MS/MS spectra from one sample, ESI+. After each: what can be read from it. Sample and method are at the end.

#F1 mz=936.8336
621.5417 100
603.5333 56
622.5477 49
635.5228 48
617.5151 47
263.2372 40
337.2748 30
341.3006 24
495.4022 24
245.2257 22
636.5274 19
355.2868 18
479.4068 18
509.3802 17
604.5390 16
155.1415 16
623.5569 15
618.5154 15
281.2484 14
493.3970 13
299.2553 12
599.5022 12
Unknown. Retention 712 s.

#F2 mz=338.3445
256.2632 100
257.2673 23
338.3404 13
[M+H]+ of C22H43NO; probably N-cyclohexylhexadecanamide, CCCCCCCCCCCCCCCC(=O)NC1CCCCC1 or a near isomer. Likely class: Fatty Acyls. Estimated probability 0.75. Retention 831 s.
Peak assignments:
- 338.3404 C22H44NO+ (precursor)
- 256.2632 C16H34NO+ (loss of C6H10)
Chance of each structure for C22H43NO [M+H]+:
- N-cyclohexylhexadecanamide, CCCCCCCCCCCCCCCC(=O)NC1CCCCC1 0.75
- other 0.25

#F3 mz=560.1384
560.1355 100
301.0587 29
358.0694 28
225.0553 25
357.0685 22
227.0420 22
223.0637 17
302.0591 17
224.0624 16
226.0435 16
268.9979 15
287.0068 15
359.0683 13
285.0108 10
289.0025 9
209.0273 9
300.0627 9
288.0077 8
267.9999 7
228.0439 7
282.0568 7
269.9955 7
Ranked ion formulas (unconfirmed): C26H26NO13+ (100% of fragment height). Retention 723 s.

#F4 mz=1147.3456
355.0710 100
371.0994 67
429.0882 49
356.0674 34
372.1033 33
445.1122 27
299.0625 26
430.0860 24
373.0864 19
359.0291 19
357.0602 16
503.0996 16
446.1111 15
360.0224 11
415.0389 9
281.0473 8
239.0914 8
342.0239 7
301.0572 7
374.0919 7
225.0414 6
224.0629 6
Likely siloxane background ion. Estimated probability 0.95. Retention 822 s.

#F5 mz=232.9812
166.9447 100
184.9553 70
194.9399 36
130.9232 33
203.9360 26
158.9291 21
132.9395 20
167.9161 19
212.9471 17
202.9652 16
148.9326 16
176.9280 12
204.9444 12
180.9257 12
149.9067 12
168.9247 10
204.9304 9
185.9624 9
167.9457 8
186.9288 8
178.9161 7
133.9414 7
Likely inorganic or metal-containing ion. Estimated probability 0.80. Retention 957 s.

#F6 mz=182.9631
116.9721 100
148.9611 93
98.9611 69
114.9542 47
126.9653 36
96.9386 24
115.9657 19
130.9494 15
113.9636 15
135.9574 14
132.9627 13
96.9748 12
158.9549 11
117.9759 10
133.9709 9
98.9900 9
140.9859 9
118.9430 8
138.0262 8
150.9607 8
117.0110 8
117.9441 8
Likely inorganic or metal-containing ion. Estimated probability 0.80. Retention 867 s.

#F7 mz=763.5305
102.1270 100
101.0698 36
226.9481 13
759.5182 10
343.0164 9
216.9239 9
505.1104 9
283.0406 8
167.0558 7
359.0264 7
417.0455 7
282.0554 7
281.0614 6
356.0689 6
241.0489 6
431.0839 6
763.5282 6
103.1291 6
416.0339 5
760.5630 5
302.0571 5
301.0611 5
Fragments with one fitting formula: 102.1270 C6H16N+, 101.0698 C4H9N2O+. Retention 846 s.

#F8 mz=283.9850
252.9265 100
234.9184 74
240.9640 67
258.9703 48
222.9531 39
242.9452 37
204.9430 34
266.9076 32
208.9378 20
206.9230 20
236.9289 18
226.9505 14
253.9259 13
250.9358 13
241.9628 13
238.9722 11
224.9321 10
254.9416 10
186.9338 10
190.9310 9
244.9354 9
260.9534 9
Likely inorganic or metal-containing ion. Estimated probability 0.80. Retention 1081 s.

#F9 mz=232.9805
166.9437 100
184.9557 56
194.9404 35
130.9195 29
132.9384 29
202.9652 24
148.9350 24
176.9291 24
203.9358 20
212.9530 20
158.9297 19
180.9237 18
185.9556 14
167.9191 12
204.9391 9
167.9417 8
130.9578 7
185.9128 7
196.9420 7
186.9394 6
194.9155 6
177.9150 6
Likely inorganic or metal-containing ion. Estimated probability 0.80. Retention 1049 s.

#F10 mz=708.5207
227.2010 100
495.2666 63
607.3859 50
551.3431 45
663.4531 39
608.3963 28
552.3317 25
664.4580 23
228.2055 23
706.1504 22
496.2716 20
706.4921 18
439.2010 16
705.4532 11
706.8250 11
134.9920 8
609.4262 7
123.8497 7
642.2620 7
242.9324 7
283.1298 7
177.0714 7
Ranked ion formulas (unconfirmed): C44H70NO6+ (70% of fragment height). Retention 848 s.

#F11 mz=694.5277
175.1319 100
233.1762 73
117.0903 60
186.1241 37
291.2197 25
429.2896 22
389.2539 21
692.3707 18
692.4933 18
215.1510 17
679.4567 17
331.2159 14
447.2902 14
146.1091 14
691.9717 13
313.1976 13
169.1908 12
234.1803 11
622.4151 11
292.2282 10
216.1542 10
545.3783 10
Ranked ion formulas (unconfirmed): C40H72NO8+ (76% of fragment height). Retention 798 s.

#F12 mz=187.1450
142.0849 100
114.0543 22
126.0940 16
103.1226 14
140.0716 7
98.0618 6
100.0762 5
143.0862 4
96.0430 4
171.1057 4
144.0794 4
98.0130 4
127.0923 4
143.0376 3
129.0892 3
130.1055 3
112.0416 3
C9H19N2O2+; most likely C9H18N2O2 as [M+H]+. No structure assigned. Estimated probability 0.75. Retention 852 s.
Peak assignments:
- 142.0849 C7H12NO2+ (loss of C2H7N)
- 114.0543 C5H8NO2+ (loss of C4H11N)
- 103.1226 C5H15N2+ (loss of C4H4O2)
- 100.0762 C5H10NO+ (loss of C4H9NO)
- 98.0618 C5H8NO+ (loss of C4H11NO)
- 96.0430 C5H6NO+ (loss of C4H13NO)
Chance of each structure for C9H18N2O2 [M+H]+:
- N-[3-(dimethylamino)propyl]-3-oxobutanamide, CC(=O)CC(=O)NCCCN(C)C 0.41
- C=C(CO)C(=O)NCCCN(C)C (in silico) 0.03
- other 0.56

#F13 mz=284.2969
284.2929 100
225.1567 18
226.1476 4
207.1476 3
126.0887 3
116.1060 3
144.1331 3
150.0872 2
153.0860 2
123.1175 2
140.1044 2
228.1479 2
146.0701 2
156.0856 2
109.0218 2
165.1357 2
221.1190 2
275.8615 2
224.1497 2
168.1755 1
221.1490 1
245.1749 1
Fragments with one fitting formula: 168.1755 C11H22N+. Retention 804 s.

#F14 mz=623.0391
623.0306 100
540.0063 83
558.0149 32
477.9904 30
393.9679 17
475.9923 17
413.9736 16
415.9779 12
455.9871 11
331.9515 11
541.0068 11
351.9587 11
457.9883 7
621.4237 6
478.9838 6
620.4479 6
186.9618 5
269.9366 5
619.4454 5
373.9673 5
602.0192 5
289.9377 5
Likely inorganic or metal-containing ion. This scan alone may not settle the call. Estimated probability 0.68. Retention 724 s.

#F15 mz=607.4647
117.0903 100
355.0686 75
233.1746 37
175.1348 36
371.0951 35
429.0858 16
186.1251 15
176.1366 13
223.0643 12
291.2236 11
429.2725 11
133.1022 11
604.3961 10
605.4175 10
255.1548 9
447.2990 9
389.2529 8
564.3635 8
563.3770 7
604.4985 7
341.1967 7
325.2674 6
Likely siloxane background ion. This scan alone may not settle the call. Estimated probability 0.81. Retention 748 s.

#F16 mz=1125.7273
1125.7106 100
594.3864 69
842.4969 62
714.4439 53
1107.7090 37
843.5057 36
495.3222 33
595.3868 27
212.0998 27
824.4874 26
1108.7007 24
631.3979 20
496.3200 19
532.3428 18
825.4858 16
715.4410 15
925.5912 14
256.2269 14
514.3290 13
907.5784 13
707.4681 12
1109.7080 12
Precursor loses NH3 to 1108.7007, H2O to 1107.7090. Retention 733 s.

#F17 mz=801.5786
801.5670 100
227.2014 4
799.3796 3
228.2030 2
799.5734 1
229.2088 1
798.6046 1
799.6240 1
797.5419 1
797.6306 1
Best ion formula, uncertain: C42H82NaO12+. This ion alone may not settle the call. Retention 837 s.

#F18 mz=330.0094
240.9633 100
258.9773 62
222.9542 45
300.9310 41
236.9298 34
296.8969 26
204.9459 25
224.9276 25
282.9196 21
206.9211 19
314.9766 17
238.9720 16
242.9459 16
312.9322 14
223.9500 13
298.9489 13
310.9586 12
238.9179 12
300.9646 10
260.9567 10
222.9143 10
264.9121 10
Likely inorganic or metal-containing ion. This scan alone may not settle the call. Estimated probability 0.78. Retention 1081 s.

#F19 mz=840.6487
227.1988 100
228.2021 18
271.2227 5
[M+NH4]+ of C44H86O13; probably CCCCCCCCCCCC(=O)OCCOCCOCCOCCOCCOCCOCCOCCOCCOCCOC(=O)CCCCCCCCCCC or a near isomer. Estimated probability 0.79. Retention 836 s.
Peak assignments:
- 227.1988 C14H27O2+
Chance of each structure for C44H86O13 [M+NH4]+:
- CCCCCCCCCCCC(=O)OCCOCCOCCOCCOCCOCCOCCOCCOCCOCCOC(=O)CCCCCCCCCCC 0.79
- other 0.21

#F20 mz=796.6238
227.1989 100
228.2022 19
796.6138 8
[M+NH4]+ of C42H82O12; a weak lead is CCCCCCCCCCCC(=O)OCCOCCOCCOCCOCCOCCOCCOCCOCCOC(=O)CCCCCCCCCCC or something close to it. Estimated probability 0.56. Retention 838 s.
Peak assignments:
- 796.6138 C42H86NO12+ (precursor)
- 227.1989 C14H27O2+
Chance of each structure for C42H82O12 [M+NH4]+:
- CCCCCCCCCCCC(=O)OCCOCCOCCOCCOCCOCCOCCOCCOCCOC(=O)CCCCCCCCCCC 0.56
- CCCCCCCCCCCCCC(=O)OCCOCCOCCOCCOCCOCCOCCOCCOCCOC(=O)CCCCCCCCC (in silico) 0.03
- other 0.41

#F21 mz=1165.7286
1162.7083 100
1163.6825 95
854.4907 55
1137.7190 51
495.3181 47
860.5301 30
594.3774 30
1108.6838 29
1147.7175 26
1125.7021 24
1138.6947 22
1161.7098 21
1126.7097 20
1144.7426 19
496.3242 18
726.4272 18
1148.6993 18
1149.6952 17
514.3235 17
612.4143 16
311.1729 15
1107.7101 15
Precursor loses NH3 to 1148.6993, H2O to 1147.7175. Retention 711 s.

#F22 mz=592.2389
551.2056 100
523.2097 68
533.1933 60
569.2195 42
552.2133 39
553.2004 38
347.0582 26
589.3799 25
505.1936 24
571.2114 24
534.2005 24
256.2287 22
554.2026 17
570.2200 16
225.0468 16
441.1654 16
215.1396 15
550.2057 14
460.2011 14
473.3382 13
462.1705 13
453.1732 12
Precursor loses C5H8O4 to 460.2011. Ranked ion formulas (unconfirmed): C29H38NO12+ (78% of fragment height). Retention 859 s.

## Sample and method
Mass spectrometer: maXis
Run type: standard
Material: viscosin
Dataset: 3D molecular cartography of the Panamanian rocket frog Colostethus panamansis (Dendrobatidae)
